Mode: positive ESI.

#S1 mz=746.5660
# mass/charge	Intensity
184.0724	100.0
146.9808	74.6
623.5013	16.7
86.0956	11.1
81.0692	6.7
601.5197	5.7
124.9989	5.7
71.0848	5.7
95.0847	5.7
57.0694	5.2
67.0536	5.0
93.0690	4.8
Probably PC 33:1, C41H80NO8P, as [M+H]+. It comes off at 13.6 min.
Assigned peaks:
- 57.0694 C4H9+
- 67.0536 C5H7+
- 71.0848 C5H11+
- 81.0692 C6H9+
- 86.0956 C5H12N+
- 93.0690 C7H9+
- 95.0847 C7H11+
- 124.9989 C2H6O4P+
- 184.0724 C5H15NO4P+

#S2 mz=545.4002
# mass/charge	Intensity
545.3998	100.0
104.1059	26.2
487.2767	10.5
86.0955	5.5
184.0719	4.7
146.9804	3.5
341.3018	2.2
By mass alone: 104.1059 C5H14NO+, 86.0955 C5H12N+. Often a marker: 104.1059 (choline); isomers are possible. Formula: undetermined. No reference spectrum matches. It comes off at 13.7 min.

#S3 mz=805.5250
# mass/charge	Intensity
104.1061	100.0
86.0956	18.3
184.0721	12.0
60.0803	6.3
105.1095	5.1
By mass alone: 104.1061 C5H14NO+, 86.0956 C5H12N+, 60.0803 C3H10N+. Often a marker: 104.1061 (choline); isomers are possible. Formula: undetermined. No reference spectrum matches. It comes off at 13.7 min.

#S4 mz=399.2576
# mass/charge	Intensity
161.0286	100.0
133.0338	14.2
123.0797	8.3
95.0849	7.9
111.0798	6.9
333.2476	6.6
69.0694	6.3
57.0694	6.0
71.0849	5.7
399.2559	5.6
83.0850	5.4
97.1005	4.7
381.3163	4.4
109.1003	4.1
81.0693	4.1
By mass alone: 123.0797 C8H11O+, 111.0798 C7H11O+, 95.0849 C7H11+, 83.0850 C6H11+, 71.0849 C5H11+, 69.0694 C5H9+, 57.0694 C4H9+. Formula: undetermined. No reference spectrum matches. It comes off at 13.6 min.

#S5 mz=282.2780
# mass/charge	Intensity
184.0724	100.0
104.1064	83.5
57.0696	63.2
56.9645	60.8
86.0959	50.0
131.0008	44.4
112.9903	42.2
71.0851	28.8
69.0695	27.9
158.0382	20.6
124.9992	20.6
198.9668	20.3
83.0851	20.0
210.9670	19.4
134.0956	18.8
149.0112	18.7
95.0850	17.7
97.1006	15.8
By mass alone: 104.1064 C5H14NO+, 97.1006 C7H13+, 95.0850 C7H11+, 86.0959 C5H12N+, 83.0851 C6H11+, 71.0851 C5H11+, 69.0695 C5H9+, 57.0696 C4H9+. Often a marker: 104.1064 (choline); isomers are possible. Formula: undetermined. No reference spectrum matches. It comes off at 13.7 min.

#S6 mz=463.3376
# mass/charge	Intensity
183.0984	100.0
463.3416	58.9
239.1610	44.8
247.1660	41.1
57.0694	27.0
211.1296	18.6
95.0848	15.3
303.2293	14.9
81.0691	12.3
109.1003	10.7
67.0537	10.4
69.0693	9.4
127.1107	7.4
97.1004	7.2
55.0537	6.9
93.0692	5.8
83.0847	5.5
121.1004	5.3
By mass alone: 127.1107 C8H15O+, 121.1004 C9H13+, 109.1003 C8H13+, 97.1004 C7H13+, 95.0848 C7H11+, 93.0692 C7H9+, 83.0847 C6H11+, 81.0691 C6H9+, 69.0693 C5H9+, 67.0537 C5H7+, 57.0694 C4H9+, 55.0537 C4H7+. Formula: undetermined. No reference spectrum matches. It comes off at 13.5 min.

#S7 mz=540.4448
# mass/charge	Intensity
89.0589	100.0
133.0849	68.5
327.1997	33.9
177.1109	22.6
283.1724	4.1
[M+NH4]+ of C28H58O8; a weak lead is CCCCCCCCCCCCCCOCCOCCOCCOCCOCCOCCOCCO or something close to it. It comes off at 13.7 min.
Assigned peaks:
- 283.1724 C12H27O7+
- 327.1997 C14H31O8+
Ranked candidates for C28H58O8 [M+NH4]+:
- 0.60 CCCCCCCCCCCCCCOCCOCCOCCOCCOCCOCCOCCO
- 0.40 other

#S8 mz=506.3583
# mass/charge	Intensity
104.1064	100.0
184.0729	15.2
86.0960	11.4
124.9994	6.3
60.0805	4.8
Probably LPC O-18:2, C26H52NO6P, as [M+H]+. It comes off at 13.5 min.
Assigned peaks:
- 60.0805 C3H10N+
- 86.0960 C5H12N+
- 104.1064 C5H14NO+
- 124.9994 C2H6O4P+
- 184.0729 C5H15NO4P+

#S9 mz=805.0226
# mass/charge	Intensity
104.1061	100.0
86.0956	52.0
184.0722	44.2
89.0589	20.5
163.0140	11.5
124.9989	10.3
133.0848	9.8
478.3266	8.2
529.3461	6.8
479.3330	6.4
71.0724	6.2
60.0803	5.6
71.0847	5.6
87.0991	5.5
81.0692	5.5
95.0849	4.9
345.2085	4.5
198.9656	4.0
By mass alone: 133.0848 C6H13O3+, 104.1061 C5H14NO+, 89.0589 C4H9O2+, 86.0956 C5H12N+, 81.0692 C6H9+, 71.0847 C5H11+, 60.0803 C3H10N+. Often a marker: 104.1061 (choline), 89.0589 (polyethylene glycol unit); isomers are possible. Formula: undetermined. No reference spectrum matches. It comes off at 13.7 min.

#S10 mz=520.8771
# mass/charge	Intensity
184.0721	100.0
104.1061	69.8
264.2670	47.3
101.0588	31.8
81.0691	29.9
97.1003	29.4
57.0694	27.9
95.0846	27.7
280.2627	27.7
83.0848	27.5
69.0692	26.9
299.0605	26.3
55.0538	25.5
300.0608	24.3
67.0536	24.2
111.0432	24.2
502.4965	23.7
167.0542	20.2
By mass alone: 111.0432 C6H7O2+, 104.1061 C5H14NO+, 101.0588 C5H9O2+, 97.1003 C7H13+, 95.0846 C7H11+, 83.0848 C6H11+, 81.0691 C6H9+, 69.0692 C5H9+, 67.0536 C5H7+, 57.0694 C4H9+, 55.0538 C4H7+. Often a marker: 104.1061 (choline); isomers are possible. Formula: undetermined. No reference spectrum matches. It comes off at 13.7 min.

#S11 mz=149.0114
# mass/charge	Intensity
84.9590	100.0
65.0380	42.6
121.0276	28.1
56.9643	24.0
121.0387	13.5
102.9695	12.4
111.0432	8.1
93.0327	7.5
Likely calcium adduct ion: CaC3H9O4+. A better scan would help confirm this. It comes off at 13.6 min.

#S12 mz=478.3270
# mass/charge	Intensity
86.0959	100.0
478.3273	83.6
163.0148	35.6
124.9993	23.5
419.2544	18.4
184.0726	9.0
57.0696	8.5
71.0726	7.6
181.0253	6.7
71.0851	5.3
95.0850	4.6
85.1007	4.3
A weak lead: LPC 16:0, C24H50NO7P, [M+H-H2O]+. It comes off at 13.6 min.
Assigned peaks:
- 57.0696 C4H9+
- 71.0851 C5H11+
- 85.1007 C6H13+
- 86.0959 C5H12N+
- 95.0850 C7H11+
- 124.9993 C2H6O4P+
- 163.0148 C5H8O4P+
- 181.0253 C5H10O5P+
- 184.0726 C5H15NO4P+
- 478.3273 precursor

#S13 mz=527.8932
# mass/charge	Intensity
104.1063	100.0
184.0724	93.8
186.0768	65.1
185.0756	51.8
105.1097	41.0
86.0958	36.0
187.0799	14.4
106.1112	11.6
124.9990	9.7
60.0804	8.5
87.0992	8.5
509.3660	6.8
By mass alone: 104.1063 C5H14NO+, 86.0958 C5H12N+, 60.0804 C3H10N+. Often a marker: 104.1063 (choline); isomers are possible. Formula: undetermined. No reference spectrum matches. It comes off at 13.7 min.

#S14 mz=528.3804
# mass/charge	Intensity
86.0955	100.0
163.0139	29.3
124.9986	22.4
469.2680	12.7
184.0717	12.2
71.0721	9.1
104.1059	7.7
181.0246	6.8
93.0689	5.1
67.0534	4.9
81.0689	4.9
By mass alone: 104.1059 C5H14NO+, 93.0689 C7H9+, 86.0955 C5H12N+. Formula: undetermined. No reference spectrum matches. It comes off at 13.7 min.

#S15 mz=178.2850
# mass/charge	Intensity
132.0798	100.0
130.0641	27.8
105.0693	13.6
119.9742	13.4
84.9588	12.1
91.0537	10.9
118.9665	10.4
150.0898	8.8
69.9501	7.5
Formula: undetermined. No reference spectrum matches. It comes off at 13.7 min.

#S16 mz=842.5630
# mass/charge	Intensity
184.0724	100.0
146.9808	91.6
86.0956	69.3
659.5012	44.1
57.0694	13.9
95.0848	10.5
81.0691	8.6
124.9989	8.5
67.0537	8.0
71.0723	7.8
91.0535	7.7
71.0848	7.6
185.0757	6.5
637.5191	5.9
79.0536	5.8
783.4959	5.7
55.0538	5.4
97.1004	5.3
Ion formula probably C47H82NNaO8P+. Class: Glycerophospholipids. It comes off at 13.5 min.
Assigned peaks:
- 55.0538 C4H7+
- 57.0694 C4H9+
- 67.0537 C5H7+
- 71.0848 C5H11+
- 79.0536 C6H7+
- 81.0691 C6H9+
- 86.0956 C5H12N+
- 91.0535 C7H7+
- 95.0848 C7H11+
- 97.1004 C7H13+
- 146.9808 C2H5NaO4P+

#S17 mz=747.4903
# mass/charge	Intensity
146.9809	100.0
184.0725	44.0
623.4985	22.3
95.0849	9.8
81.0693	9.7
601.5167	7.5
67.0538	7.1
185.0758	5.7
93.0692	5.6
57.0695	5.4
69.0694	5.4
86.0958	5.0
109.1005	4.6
By mass alone: 95.0849 C7H11+, 93.0692 C7H9+, 81.0693 C6H9+, 69.0694 C5H9+, 67.0538 C5H7+, 57.0695 C4H9+. Formula: undetermined. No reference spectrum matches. It comes off at 13.5 min.

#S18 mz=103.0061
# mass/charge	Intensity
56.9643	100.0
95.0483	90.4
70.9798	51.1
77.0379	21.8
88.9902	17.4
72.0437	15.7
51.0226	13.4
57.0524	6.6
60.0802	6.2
Likely calcium adduct ion: CaC2H7O2+. It comes off at 13.6 min.

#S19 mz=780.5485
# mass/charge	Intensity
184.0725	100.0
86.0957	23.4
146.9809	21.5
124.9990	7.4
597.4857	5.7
A weak lead: PC 36:5, C44H78NO8P, [M+H]+. It comes off at 13.5 min.
Assigned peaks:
- 86.0957 C5H12N+
- 124.9990 C2H6O4P+
- 184.0725 C5H15NO4P+

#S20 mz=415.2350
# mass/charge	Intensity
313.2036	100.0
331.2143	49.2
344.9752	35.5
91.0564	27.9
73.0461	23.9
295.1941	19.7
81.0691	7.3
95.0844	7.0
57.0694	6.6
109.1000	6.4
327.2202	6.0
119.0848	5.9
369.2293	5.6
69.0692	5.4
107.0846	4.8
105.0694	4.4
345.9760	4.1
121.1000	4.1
By mass alone: 119.0848 C9H11+, 109.1000 C8H13+, 95.0844 C7H11+, 81.0691 C6H9+, 69.0692 C5H9+, 57.0694 C4H9+. Formula: undetermined. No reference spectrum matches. It comes off at 13.5 min.

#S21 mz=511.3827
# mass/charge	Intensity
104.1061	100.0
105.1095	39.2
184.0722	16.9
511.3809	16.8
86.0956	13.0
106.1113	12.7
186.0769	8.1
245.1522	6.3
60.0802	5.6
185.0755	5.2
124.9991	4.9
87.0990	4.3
By mass alone: 104.1061 C5H14NO+, 86.0956 C5H12N+, 60.0802 C3H10N+. Often a marker: 104.1061 (choline); isomers are possible. Formula: undetermined. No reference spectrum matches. It comes off at 13.6 min.

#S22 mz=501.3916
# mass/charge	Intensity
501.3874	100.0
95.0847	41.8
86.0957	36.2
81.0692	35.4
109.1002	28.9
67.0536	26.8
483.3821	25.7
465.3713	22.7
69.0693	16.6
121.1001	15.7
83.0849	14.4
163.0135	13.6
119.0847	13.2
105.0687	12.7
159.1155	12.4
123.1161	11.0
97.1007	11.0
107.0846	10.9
By mass alone: 159.1155 C12H15+, 123.1161 C9H15+, 121.1001 C9H13+, 119.0847 C9H11+, 109.1002 C8H13+, 107.0846 C8H11+, 105.0687 C8H9+, 97.1007 C7H13+, 95.0847 C7H11+, 86.0957 C5H12N+, 83.0849 C6H11+, 81.0692 C6H9+, 69.0693 C5H9+, 67.0536 C5H7+. Formula: undetermined. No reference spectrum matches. It comes off at 13.5 min.

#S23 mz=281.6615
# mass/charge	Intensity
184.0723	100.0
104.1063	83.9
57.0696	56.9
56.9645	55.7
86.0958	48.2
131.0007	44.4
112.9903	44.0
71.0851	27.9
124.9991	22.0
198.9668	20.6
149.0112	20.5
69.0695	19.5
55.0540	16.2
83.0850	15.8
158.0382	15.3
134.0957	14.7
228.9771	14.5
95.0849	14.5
By mass alone: 71.0851 C5H11+, 69.0695 C5H9+, 57.0696 C4H9+, 55.0540 C4H7+. Formula: undetermined. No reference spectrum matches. It comes off at 13.7 min.

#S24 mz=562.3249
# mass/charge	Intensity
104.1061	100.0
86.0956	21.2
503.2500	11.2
A weak lead: LPC 18:0, C26H54NO7P, [M+K]+. It comes off at 13.7 min.
Assigned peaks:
- 86.0956 C5H12N+
- 104.1061 C5H14NO+
- 503.2500 C23H45KO7P+

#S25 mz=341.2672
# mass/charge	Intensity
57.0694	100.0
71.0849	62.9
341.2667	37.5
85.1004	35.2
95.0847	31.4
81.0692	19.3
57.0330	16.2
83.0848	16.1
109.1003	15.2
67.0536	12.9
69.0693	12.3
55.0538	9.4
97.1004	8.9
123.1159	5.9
Ion formula probably C20H37O4+. This spectrum alone may not be enough to confirm it. It comes off at 13.6 min.
Assigned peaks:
- 55.0538 C4H7+
- 57.0330 C3H5O+
- 57.0694 C4H9+
- 67.0536 C5H7+
- 69.0693 C5H9+
- 71.0849 C5H11+
- 81.0692 C6H9+
- 83.0848 C6H11+
- 85.1004 C6H13+
- 95.0847 C7H11+
- 97.1004 C7H13+
- 109.1003 C8H13+
- 123.1159 C9H15+
- 341.2667 precursor

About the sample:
Source: Homo sapiens
Acquired on: Orbitrap Fusion Lumos
Study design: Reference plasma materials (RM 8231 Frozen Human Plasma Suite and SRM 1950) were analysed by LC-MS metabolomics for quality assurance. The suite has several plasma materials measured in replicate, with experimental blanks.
Material: plasma (NIST RM 8231 suite)
Group: suite 3 material A
Extract: cold ethanol protein precipitation
Method: C18 HSS T3, positive mode
Data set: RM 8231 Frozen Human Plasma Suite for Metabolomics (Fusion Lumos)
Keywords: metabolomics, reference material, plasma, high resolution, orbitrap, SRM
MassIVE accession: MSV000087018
